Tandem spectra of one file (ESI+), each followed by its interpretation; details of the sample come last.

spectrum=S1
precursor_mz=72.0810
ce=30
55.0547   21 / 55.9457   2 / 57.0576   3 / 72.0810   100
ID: The ion is C4H10N+. It comes off at 862 s.
Annotated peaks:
- m/z 72.0810 precursor
- m/z 55.0547 C4H7+

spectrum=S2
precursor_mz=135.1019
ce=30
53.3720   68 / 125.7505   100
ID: The ion is C6H15O3+. This scan alone may not settle the call. Much of the strong signal is not assigned to this ion. It comes off at 861 s.

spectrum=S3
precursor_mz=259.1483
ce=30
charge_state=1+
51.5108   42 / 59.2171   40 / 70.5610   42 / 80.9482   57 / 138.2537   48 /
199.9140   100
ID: Reads as inorganic or metal-containing ion. This scan alone may not settle the call. It comes off at 859 s.

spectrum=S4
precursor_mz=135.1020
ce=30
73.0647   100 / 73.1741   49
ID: C6H15O3+; most likely C6H14O3 as [M+H]+. No structure assigned. This scan alone may not settle the call. It comes off at 865 s.
Ranked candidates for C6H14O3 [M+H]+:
- 2-(2-Ethoxyethoxy)ethanol, CCOCCOCCO, p=29%
- 1-methoxy-2-(methoxymethoxy)propane, COCOC(C)COC, p=5%
- other, p=66%
Annotated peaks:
- m/z 73.0647 C4H9O+

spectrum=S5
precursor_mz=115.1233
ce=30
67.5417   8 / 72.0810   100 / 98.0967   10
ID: The ion is C6H15N2+. It comes off at 858 s.
Annotated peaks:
- m/z 98.0967 C6H12N+
- m/z 72.0810 C4H10N+

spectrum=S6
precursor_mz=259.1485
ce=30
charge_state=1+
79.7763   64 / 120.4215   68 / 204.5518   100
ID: Reads as inorganic or metal-containing ion. This scan alone may not settle the call. It comes off at 856 s.

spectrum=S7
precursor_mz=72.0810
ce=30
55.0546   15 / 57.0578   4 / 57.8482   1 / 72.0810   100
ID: The ion is C4H10N+. It comes off at 855 s.
Annotated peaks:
- m/z 72.0810 precursor
- m/z 55.0546 C4H7+

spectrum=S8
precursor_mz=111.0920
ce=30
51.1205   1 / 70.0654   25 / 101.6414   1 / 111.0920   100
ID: The ion is C6H11N2+. This scan alone may not settle the call. It comes off at 865 s.
Annotated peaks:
- m/z 111.0920 precursor
- m/z 70.0654 C4H8N+

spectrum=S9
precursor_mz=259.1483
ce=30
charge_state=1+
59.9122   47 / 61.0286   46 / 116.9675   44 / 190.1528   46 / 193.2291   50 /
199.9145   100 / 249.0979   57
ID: Reads as inorganic or metal-containing ion. This scan alone may not settle the call. It comes off at 863 s.

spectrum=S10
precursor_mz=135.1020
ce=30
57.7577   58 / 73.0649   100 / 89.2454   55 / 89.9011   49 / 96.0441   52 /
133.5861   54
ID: C6H15O3+; most likely C6H14O3 as [M+H]+. No structure assigned. Much of the strong signal is not assigned to this ion. It comes off at 858 s.

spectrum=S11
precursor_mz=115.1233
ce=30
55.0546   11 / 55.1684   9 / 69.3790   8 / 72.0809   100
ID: C6H15N2+; most likely C6H14N2 as [M+H]+. No structure assigned. It comes off at 864 s.
Annotated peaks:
- m/z 72.0809 C4H10N+
- m/z 55.0546 C4H7+

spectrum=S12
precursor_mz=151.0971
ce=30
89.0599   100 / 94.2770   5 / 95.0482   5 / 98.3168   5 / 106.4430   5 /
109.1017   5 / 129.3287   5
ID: The ion is C6H15O4+. It comes off at 864 s.
Ranked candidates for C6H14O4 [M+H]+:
- Triethylene glycol, OCCOCCOCCO, p=11%
- other, p=89%
Annotated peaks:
- m/z 89.0599 C4H9O2+

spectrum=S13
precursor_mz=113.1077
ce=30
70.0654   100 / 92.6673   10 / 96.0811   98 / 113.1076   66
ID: The ion is C6H13N2+. It comes off at 865 s.
Ranked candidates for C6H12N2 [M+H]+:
- 2,4,5-trimethyl-2,3-dihydro-1H-imidazole, CC1=C(C)NC(C)N1, p=9%
- 5,6-dimethyl-1,2,3,6-tetrahydropyrazine, CC1=NCCNC1C, p=9%
- 1,2,3,6,7,8-hexahydro-1,4-diazocine, C1=NCCNCCC1, p=7%
- 1-[(2R)-pyrrolidin-2-yl]ethanimine, CC(=N)C1CCCN1, p=3%
- other, p=72%
Annotated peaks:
- m/z 113.1076 precursor
- m/z 96.0811 C6H10N+
- m/z 70.0654 C4H8N+

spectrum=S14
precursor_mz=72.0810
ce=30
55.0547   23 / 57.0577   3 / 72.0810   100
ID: The ion is C4H10N+. It comes off at 859 s.
Annotated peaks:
- m/z 72.0810 precursor
- m/z 55.0547 C4H7+

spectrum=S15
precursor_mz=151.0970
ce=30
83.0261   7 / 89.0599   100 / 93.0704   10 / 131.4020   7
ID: The ion is C6H15O4+. It comes off at 857 s.
Ranked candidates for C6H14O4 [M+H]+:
- Triethylene glycol, OCCOCCOCCO, p=21%
- other, p=79%
Annotated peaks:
- m/z 89.0599 C4H9O2+

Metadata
Mass spectrometer: Thermo Q Exactive Plus Orbitrap
Sample metadata: method: HILIC, positive mode; run type: pooled QC; material: Jejunum
Title: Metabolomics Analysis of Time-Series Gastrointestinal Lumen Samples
